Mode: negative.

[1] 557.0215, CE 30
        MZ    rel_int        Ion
    57.974          9     CNS-
    79.956          6
    95.951         11
    96.959        100    HO4S-
   155.061          4 C10H7N2-
   170.048          3
   187.033          5
   204.036         14 C3H10NO9-
   205.044         21
   235.055         22
   241.002         43
   256.998          5
   259.013         12
   272.975         32
   274.990          6
   429.045          4
   446.047         25
   447.053          4
   477.065         59
-> Tentative composition C17H21N2O13S3-. (p = 0.62). Retention time: 5.2 min.
Chance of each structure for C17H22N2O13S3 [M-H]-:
0.15 COn1cc(CC(=NOS(=O)(=O)O)SC2OC(CO)C(O)C(OS(=O)(=O)O)C2O)c2ccccc21 (in silico)
0.85 something else

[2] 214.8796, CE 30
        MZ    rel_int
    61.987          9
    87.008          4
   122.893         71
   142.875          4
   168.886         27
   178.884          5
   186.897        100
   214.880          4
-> Reads as inorganic or metal-containing ion. (p = 0.80). Retention time: 5.2 min.

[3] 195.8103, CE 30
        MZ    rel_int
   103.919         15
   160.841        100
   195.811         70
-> Reads as inorganic or metal-containing ion. A better scan would help confirm this. (p = 0.78). Retention time: 5.2 min.

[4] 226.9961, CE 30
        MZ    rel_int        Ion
    57.033         12   C3H5O-
    71.013         18  C3H3O2-
    73.028          5  C3H5O2-
    83.013         12  C4H3O2-
    85.028         12  C4H5O2-
    99.008        100  C4H3O3-
   111.008         46  C5H3O3-
   112.987         79   C4HO4-
   129.018         26 C5H5O4- (CH3ClO3 lost)
   142.998         11 C5H3O5- (CH5ClO2 lost)
   173.008         27 C6H5O6- (H3ClO lost)
   191.020          4 C6H7O7- (HCl lost)
   226.996         12 C6H8ClO7- precursor
-> C6H8ClO7-; most likely C6H9ClO7 as [M-H]-. No structure assigned. (p = 0.81). Retention time: 5.2 min.
Chance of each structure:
0.08 O=C1OC(C(O)CO)C2(O)OC12O as [M+Cl]-
0.07 5-[(1S)-1,2-dihydroxyethyl]-4-hydroperoxyoxolane-2,3-dione, O=C1OC(C(O)CO)C(OO)C1=O as [M+Cl]-
0.06 5-[(1S)-1,2-dihydroxyethyl]-3,3-dihydroxyoxolane-2,4-dione, O=C1OC(C(O)CO)C(=O)C1(O)O as [M+Cl]-
0.04 O=C(O)C(O)C(O)C(Cl)C(O)C(=O)O as [M-H]- (in silico)
0.75 something else

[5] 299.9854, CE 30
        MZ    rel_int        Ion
    57.974         13     CNS-
    96.959         19    HO4S-
   241.002        100 C6H9O8S- (CHNS lost)
   299.984          8 C7H10NO8S2- precursor
-> Tentative composition C7H10NO8S2-. (p = 0.50). Retention time: 5.2 min.
Chance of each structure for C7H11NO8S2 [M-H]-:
0.11 N#CSC1OC(COS(=O)(=O)O)C(O)C(O)C1O (in silico)
0.89 something else

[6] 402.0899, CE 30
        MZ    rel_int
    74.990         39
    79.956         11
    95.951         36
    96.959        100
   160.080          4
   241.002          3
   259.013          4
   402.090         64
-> Tentative formulas, best first: C13H24NO9S2-, score 0.17. Retention time: 5.2 min.

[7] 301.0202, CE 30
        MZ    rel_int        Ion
    71.013          4  C3H3O2-
    83.013          5  C4H3O2-
   115.003         12  C4H3O4-
   127.003         64  C5H3O4-
   142.998          7  C5H3O5-
   173.009         13  C6H5O6-
   175.024        100
   213.042          6
   241.001          7
   242.005         18
   301.021          7
-> The ion is C11H9O10-. This ion alone may not settle the call. (p = 0.97). Retention time: 5.2 min.

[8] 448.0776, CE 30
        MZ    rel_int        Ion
    74.990         18  C2H3OS-
    79.956          8
    95.951         37
    96.959        100    HO4S-
    97.947          7
    98.955         16
   206.068          3
   259.013          3
   448.078         21 C14H26NO9S3- precursor
-> [M-H]- of C14H27NO9S3; best candidate, uncertain: Glucolesquerellin, CSCCCCCCC(=NOS(=O)(=O)O)SC1OC(CO)C(O)C(O)C1O. (p = 0.54). Retention time: 5.3 min.
Chance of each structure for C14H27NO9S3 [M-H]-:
0.54 Glucolesquerellin, CSCCCCCCC(=NOS(=O)(=O)O)SC1OC(CO)C(O)C(O)C1O
0.46 something else

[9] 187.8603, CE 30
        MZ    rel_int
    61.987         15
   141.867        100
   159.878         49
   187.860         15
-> Reads as inorganic or metal-containing ion. (p = 0.80). Retention time: 5.3 min.

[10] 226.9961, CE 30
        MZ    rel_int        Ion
    57.033         15   C3H5O-
    71.013         16  C3H3O2-
    73.028          5  C3H5O2-
    83.013         12  C4H3O2-
    85.028         14  C4H5O2-
    99.008        100  C4H3O3-
   101.023          4
   111.008         48  C5H3O3-
   112.987         81   C4HO4-
   129.018         27 C5H5O4- (CH3ClO3 lost)
   142.998         11 C5H3O5- (CH5ClO2 lost)
   173.008         28 C6H5O6- (H3ClO lost)
   191.020          4
   226.997         12 C6H8ClO7- precursor
-> C6H8ClO7-; most likely C6H9ClO7 as [M-H]-. No structure assigned. (p = 0.81). Retention time: 5.3 min.
Chance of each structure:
0.08 O=C1OC(C(O)CO)C2(O)OC12O as [M+Cl]-
0.07 5-[(1S)-1,2-dihydroxyethyl]-4-hydroperoxyoxolane-2,3-dione, O=C1OC(C(O)CO)C(OO)C1=O as [M+Cl]-
0.06 5-[(1S)-1,2-dihydroxyethyl]-3,3-dihydroxyoxolane-2,4-dione, O=C1OC(C(O)CO)C(=O)C1(O)O as [M+Cl]-
0.04 O=C(O)C(O)C(O)C(Cl)C(O)C(=O)O as [M-H]- (in silico)
0.75 something else

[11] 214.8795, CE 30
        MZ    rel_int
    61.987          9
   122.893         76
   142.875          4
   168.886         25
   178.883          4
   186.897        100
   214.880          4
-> Reads as inorganic or metal-containing ion. (p = 0.80). Retention time: 5.3 min.

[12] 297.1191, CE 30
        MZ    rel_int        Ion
   123.903         20
   161.045         27  C6H9O5-
   181.086         23 C10H13O3-
   251.114        100 C10H19O7- (CH2O2 lost)
-> The ion is C11H21O9-. A better scan would help confirm this. (p = 0.98). Retention time: 5.3 min.

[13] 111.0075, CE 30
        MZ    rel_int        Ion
    55.017         27 C3H3O- (C2O2 lost)
    83.013        100 C4H3O2- (CO lost)
   111.008         20 C5H3O3- precursor
-> C5H3O3-; most likely C5H4O3 as [M-H]-. No structure assigned. A better scan would help confirm this. (p = 0.92). Retention time: 5.3 min.
Chance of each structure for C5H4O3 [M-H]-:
0.12 3-hydroxy-2H-pyran-2-one, O=c1occcc1O
0.05 2-hydroxyfuran-3-carbaldehyde, O=Cc1ccoc1O
0.05 5-hydroxyfuran-2-carbaldehyde, O=Cc1ccc(O)o1
0.04 3-hydroxyfuran-2-carbaldehyde, O=Cc1occc1O
0.03 5-hydroxycyclopent-3-ene-1,2-dione, O=C1C=CC(O)C1=O (in silico)
0.71 something else

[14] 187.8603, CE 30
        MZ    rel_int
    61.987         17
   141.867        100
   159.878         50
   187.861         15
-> Reads as inorganic or metal-containing ion. (p = 0.80). Retention time: 5.3 min.

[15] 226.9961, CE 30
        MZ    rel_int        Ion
    57.033         15   C3H5O-
    59.012          3
    71.013         17  C3H3O2-
    73.028          4  C3H5O2-
    83.013          9  C4H3O2-
    85.028         13  C4H5O2-
    99.008        100  C4H3O3-
   111.008         39  C5H3O3-
   112.987         82   C4HO4-
   129.018         24 C5H5O4- (CH3ClO3 lost)
   142.998         10 C5H3O5- (CH5ClO2 lost)
   173.008         27 C6H5O6- (H3ClO lost)
   191.019          4
   226.996         12 C6H8ClO7- precursor
-> C6H8ClO7-; most likely C6H9ClO7 as [M-H]-. No structure assigned. (p = 0.81). Retention time: 5.3 min.
Chance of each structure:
0.08 O=C1OC(C(O)CO)C2(O)OC12O as [M+Cl]-
0.07 5-[(1S)-1,2-dihydroxyethyl]-4-hydroperoxyoxolane-2,3-dione, O=C1OC(C(O)CO)C(OO)C1=O as [M+Cl]-
0.06 5-[(1S)-1,2-dihydroxyethyl]-3,3-dihydroxyoxolane-2,4-dione, O=C1OC(C(O)CO)C(=O)C1(O)O as [M+Cl]-
0.04 O=C(O)C(O)C(O)C(Cl)C(O)C(=O)O as [M-H]- (in silico)
0.75 something else

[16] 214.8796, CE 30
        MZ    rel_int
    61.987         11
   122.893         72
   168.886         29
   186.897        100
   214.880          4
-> Reads as inorganic or metal-containing ion. (p = 0.80). Retention time: 5.3 min.

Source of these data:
Organism: Arabidopsis thaliana
Instrument: Thermo Q Exactive HF hybrid Orbitrap
Sample: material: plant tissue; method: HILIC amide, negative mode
Title: Arabidopsis Nit1 knockout metabolomics
